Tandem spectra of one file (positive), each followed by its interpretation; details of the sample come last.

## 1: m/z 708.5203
**strong (30-100%)** 307.2604 [C20H35O2+]	309.2758 [C20H37O2+]
**medium (10-30%)** 109.1006 [C8H13+]	133.0849	310.2791
**weak (0-10%)** 107.0848	121.1005 [C9H13+]	123.1164	135.1156	308.2627
What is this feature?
Tentative composition C37H74NO11+. tR 20.7 min.
Ranked candidates for C37H70O11 [M+NH4]+: CCCCCCCCC=CCCCCCCCC(=O)OCCOCCOCCOCCOCCOCCOCCOCCC(=O)OCC (in silico) 14%; none of these 86%

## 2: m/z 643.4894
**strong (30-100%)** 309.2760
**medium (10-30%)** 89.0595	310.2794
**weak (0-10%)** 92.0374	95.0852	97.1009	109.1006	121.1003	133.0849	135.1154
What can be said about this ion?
Fragments with one fitting formula: 95.0852 C7H11+, 89.0595 C4H9O2+. tR 20.7 min.

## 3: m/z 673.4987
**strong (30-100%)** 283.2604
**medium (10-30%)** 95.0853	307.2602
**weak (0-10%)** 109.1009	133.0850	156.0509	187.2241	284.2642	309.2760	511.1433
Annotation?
Formula candidates: C41H69O7+ (68% of fragment height). If right, neutral C41H68O7, [M+H]+. Assuming C41H69O7+: assigned ions: 309.2760 C20H37O2+, 307.2602 C20H35O2+, 283.2604 C18H35O2+, 109.1009 C8H13+, 95.0853 C7H11+. tR 20.5 min.

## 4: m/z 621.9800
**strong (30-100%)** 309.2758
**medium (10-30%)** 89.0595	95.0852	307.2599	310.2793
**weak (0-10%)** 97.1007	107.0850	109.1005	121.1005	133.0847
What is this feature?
Fragments with one fitting formula: 121.1005 C9H13+, 109.1005 C8H13+, 97.1007 C7H13+, 95.0852 C7H11+, 89.0595 C4H9O2+. tR 20.7 min.

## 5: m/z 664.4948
**strong (30-100%)** 309.2759 [C20H37O2+]
**medium (10-30%)** 95.0853 [C7H11+]	109.1007 [C8H13+]	133.0849	307.2606 [C20H35O2+]	310.2786
**weak (0-10%)** 93.0698 [C7H9+]	123.1160 [C9H15+]	149.1309 [C11H17+]	308.2635
Which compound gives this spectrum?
C35H70NO10+; most likely C35H66O10 as [M+NH4]+. No structure assigned. tR 20.6 min.

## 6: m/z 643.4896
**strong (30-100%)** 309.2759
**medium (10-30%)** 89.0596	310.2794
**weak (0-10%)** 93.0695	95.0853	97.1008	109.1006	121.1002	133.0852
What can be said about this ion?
Formula candidates: C40H67O6+ (81% of fragment height). If right, neutral C40H66O6, [M+H]+. Assuming C40H67O6+: fragment formulas: 309.2759 C20H37O2+, 109.1006 C8H13+, 95.0853 C7H11+. tR 20.7 min.

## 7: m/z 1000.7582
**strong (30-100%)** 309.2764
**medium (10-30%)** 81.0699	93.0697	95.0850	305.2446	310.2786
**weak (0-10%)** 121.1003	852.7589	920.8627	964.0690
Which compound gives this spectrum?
Fragments with one fitting formula: 121.1003 C9H13+, 95.0850 C7H11+, 93.0697 C7H9+, 81.0699 C6H9+. tR 20.7 min.

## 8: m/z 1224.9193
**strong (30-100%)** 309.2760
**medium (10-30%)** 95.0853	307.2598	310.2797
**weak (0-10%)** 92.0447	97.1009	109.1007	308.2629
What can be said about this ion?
Fragments with one fitting formula: 109.1007 C8H13+, 95.0853 C7H11+. tR 20.8 min.

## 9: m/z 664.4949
**strong (30-100%)** 307.2606 [C20H35O2+]	309.2759 [C20H37O2+]
**medium (10-30%)** 95.0853 [C7H11+]	109.1007 [C8H13+]	310.2796
**weak (0-10%)** 93.0695 [C7H9+]	97.1009 [C7H13+]	121.1003 [C9H13+]	133.0849	308.2634
What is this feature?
C35H70NO10+; most likely C35H66O10 as [M+NH4]+. No structure assigned. tR 20.7 min.

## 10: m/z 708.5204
**strong (30-100%)** 307.2602 [C20H35O2+]	309.2760 [C20H37O2+]
**medium (10-30%)** 109.1005 [C8H13+]	133.0850	310.2793
**weak (0-10%)** 121.1004 [C9H13+]	123.1161	308.2640
Identity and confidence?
Tentative composition C37H74NO11+. tR 20.7 min.
Ranked candidates for C37H70O11 [M+NH4]+: CCCCCCCCC=CCCCCCCCC(=O)OCCOCCOCCOCCOCCOCCOCCOCCC(=O)OCC (in silico) 14%; none of these 86%

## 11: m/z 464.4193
**strong (30-100%)** 57.0703 [C4H9+]	71.0857 [C5H11+]	82.9893 [H4O3P+]	85.1011 [C6H13+]
**weak (0-10%)** 72.0889	86.1044	99.1164 [C7H15+]	247.8556
Identity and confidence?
Tentative composition C26H59NO3P+. Another ion of the same compound would help confirm this. tR 20.6 min.

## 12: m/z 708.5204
**strong (30-100%)** 307.2605 [C20H35O2+]	309.2760 [C20H37O2+]
**medium (10-30%)** 109.1007 [C8H13+]	133.0852	310.2794
**weak (0-10%)** 107.0850 [C8H11+]	121.1008 [C9H13+]	123.1163 [C9H15+]	308.2641
Identity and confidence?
Tentative composition C37H74NO11+. tR 20.7 min.
Ranked candidates for C37H70O11 [M+NH4]+: CCCCCCCCC=CCCCCCCCC(=O)OCCOCCOCCOCCOCCOCCOCCOCCC(=O)OCC (in silico) 14%; none of these 86%

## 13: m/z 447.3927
**strong (30-100%)** 57.0703 [C4H9+]	71.0857 [C5H11+]	82.9892 [H4O3P+]	85.1011 [C6H13+]
**weak (0-10%)** 72.0890	99.1165
What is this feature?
C26H56O3P+; most likely C26H55O3P as [M+H]+. No structure assigned. tR 20.6 min.
Ranked candidates for C26H55O3P [M+H]+: ditridecyl hydrogen phosphite, CCCCCCCCCCCCCOP(O)OCCCCCCCCCCCCC 30%; bis(11-methyldodecyl) hydrogen phosphite, CC(C)CCCCCCCCCCOP(O)OCCCCCCCCCCC(C)C 7%; octyl bis(3,5,5-trimethylhexyl) phosphite, CCCCCCCCOP(OCCC(C)CC(C)(C)C)OCCC(C)CC(C)(C)C 4%; decyl dioctyl phosphite, CCCCCCCCCCOP(OCCCCCCCC)OCCCCCCCC 4%; CC(C)CCCCCCCOP(OCCCCCC(C)C)OCCCCCC(C)C (in silico) 3%; none of these 52%

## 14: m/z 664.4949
**strong (30-100%)** 307.2603 [C20H35O2+]	309.2758 [C20H37O2+]
**medium (10-30%)** 95.0853 [C7H11+]	109.1007 [C8H13+]	133.0848	310.2791
**weak (0-10%)** 93.0698 [C7H9+]	121.1004 [C9H13+]	123.1161 [C9H15+]	308.2642
What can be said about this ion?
C35H70NO10+; most likely C35H66O10 as [M+NH4]+. No structure assigned. tR 20.7 min.

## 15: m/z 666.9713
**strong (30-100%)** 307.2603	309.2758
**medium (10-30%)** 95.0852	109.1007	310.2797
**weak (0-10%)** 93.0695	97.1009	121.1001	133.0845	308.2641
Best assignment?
Fragments with one fitting formula: 121.1001 C9H13+, 109.1007 C8H13+, 97.1009 C7H13+, 95.0852 C7H11+, 93.0695 C7H9+. tR 20.7 min.

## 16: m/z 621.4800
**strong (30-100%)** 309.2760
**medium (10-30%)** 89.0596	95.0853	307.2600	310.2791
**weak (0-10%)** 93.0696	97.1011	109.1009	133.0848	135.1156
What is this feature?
Fragments with one fitting formula: 109.1009 C8H13+, 97.1011 C7H13+, 95.0853 C7H11+, 89.0596 C4H9O2+. Formula candidates: C34H70O7P+ (87% of fragment height). tR 20.7 min.

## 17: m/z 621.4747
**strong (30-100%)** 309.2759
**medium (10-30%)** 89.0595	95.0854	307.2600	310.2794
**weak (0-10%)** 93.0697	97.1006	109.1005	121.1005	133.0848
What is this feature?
Tentative composition C33H66NO9+. The selected precursor is its M+1 isotope peak. tR 20.5 min.

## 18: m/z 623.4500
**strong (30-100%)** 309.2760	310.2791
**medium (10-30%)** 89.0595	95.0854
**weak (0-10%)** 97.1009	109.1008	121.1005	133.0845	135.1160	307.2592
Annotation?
Fragments with one fitting formula: 121.1005 C9H13+, 109.1008 C8H13+, 97.1009 C7H13+, 95.0854 C7H11+, 89.0595 C4H9O2+. tR 20.8 min.

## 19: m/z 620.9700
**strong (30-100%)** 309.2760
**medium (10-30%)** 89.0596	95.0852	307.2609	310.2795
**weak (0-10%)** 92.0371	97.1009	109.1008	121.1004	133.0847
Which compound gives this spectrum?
Fragments with one fitting formula: 121.1004 C9H13+, 109.1008 C8H13+, 97.1009 C7H13+, 95.0852 C7H11+, 89.0596 C4H9O2+. Often a marker: 89.0596 (polyethylene glycol unit); isomers are possible. tR 20.6 min.

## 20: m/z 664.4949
**strong (30-100%)** 307.2606 [C20H35O2+]	309.2761 [C20H37O2+]
**medium (10-30%)** 95.0853 [C7H11+]	109.1008 [C8H13+]	310.2792
**weak (0-10%)** 93.0696 [C7H9+]	97.1009 [C7H13+]	121.1005 [C9H13+]	133.0848	308.2649
Best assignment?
C35H70NO10+; most likely C35H66O10 as [M+NH4]+. No structure assigned. tR 20.8 min.

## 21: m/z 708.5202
**strong (30-100%)** 307.2611 [C20H35O2+]	309.2761 [C20H37O2+]
**medium (10-30%)** 109.1005 [C8H13+]	133.0847	310.2791
**weak (0-10%)** 121.0999	308.2625
Best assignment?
Tentative composition C37H74NO11+. tR 20.5 min.
Ranked candidates for C37H70O11 [M+NH4]+: CCCCCCCCC=CCCCCCCCC(=O)OCCOCCOCCOCCOCCOCCOCCOCCC(=O)OCC (in silico) 14%; none of these 86%

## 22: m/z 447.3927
**strong (30-100%)** 57.0703 [C4H9+]	71.0857 [C5H11+]	82.9892 [H4O3P+]	85.1011 [C6H13+]
**medium (10-30%)** 92.0373
**weak (0-10%)** 58.0735	72.0891	86.1045	99.1166
What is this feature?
C26H56O3P+; most likely C26H55O3P as [M+H]+. No structure assigned. tR 20.6 min.
Ranked candidates for C26H55O3P [M+H]+: ditridecyl hydrogen phosphite, CCCCCCCCCCCCCOP(O)OCCCCCCCCCCCCC 30%; bis(11-methyldodecyl) hydrogen phosphite, CC(C)CCCCCCCCCCOP(O)OCCCCCCCCCCC(C)C 7%; octyl bis(3,5,5-trimethylhexyl) phosphite, CCCCCCCCOP(OCCC(C)CC(C)(C)C)OCCC(C)CC(C)(C)C 4%; decyl dioctyl phosphite, CCCCCCCCCCOP(OCCCCCCCC)OCCCCCCCC 4%; CC(C)CCCCCCCOP(OCCCCCC(C)C)OCCCCCC(C)C (in silico) 3%; none of these 52%

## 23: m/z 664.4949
**strong (30-100%)** 309.2760 [C20H37O2+]
**medium (10-30%)** 95.0854 [C7H11+]	109.1006 [C8H13+]	133.0849	307.2605 [C20H35O2+]	310.2792
**weak (0-10%)** 97.1010 [C7H13+]	121.1002 [C9H13+]	123.1162 [C9H15+]	308.2631
Best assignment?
C35H70NO10+; most likely C35H66O10 as [M+NH4]+. No structure assigned. tR 20.7 min.

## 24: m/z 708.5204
**strong (30-100%)** 307.2604 [C20H35O2+]	309.2759 [C20H37O2+]
**medium (10-30%)** 109.1006 [C8H13+]	133.0851	310.2797
**weak (0-10%)** 107.0848 [C8H11+]	121.1002 [C9H13+]	123.1159 [C9H15+]	308.2635
Best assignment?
Tentative composition C37H74NO11+. tR 20.7 min.
Ranked candidates for C37H70O11 [M+NH4]+: CCCCCCCCC=CCCCCCCCC(=O)OCCOCCOCCOCCOCCOCCOCCOCCC(=O)OCC (in silico) 14%; none of these 86%

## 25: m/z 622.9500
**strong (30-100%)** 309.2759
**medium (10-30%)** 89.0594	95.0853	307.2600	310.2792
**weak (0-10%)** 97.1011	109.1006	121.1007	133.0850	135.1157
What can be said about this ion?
Fragments with one fitting formula: 121.1007 C9H13+, 109.1006 C8H13+, 97.1011 C7H13+, 95.0853 C7H11+, 89.0594 C4H9O2+. tR 20.7 min.

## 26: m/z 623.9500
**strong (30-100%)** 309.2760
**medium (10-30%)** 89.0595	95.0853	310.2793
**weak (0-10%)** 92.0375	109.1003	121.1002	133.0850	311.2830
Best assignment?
Fragments with one fitting formula: 121.1002 C9H13+, 109.1003 C8H13+, 95.0853 C7H11+, 89.0595 C4H9O2+. tR 20.7 min.

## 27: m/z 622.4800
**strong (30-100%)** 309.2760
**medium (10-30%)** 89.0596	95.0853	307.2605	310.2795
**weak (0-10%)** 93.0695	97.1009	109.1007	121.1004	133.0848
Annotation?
Formula candidates: C40H64NO4+ (81% of fragment height). Assuming C40H64NO4+: main product ions: 309.2760 C20H37O2+, 307.2605 C20H35O2+, 121.1004 C9H13+, 109.1007 C8H13+, 97.1009 C7H13+, 95.0853 C7H11+, 93.0695 C7H9+. tR 20.7 min.

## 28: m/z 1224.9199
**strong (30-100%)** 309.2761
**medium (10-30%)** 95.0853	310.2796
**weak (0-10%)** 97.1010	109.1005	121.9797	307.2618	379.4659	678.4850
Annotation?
Fragments with one fitting formula: 109.1005 C8H13+, 95.0853 C7H11+. tR 20.6 min.

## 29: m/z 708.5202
**strong (30-100%)** 307.2605 [C20H35O2+]	309.2758 [C20H37O2+]
**medium (10-30%)** 133.0848	310.2797
**weak (0-10%)** 107.0847	109.1004 [C8H13+]	121.1003 [C9H13+]	308.2635
Best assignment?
Tentative composition C37H74NO11+. tR 20.5 min.
Ranked candidates for C37H70O11 [M+NH4]+: CCCCCCCCC=CCCCCCCCC(=O)OCCOCCOCCOCCOCCOCCOCCOCCC(=O)OCC (in silico) 14%; none of these 86%

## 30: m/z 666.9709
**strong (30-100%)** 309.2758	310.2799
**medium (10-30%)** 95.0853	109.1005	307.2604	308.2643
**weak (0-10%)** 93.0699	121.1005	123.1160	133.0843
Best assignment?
Fragments with one fitting formula: 123.1160 C9H15+, 121.1005 C9H13+, 109.1005 C8H13+, 95.0853 C7H11+. tR 20.8 min.

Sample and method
Organism: Theonella swinhoei
Acquired on: Q Exactive
Strain: yellow chemotype
Data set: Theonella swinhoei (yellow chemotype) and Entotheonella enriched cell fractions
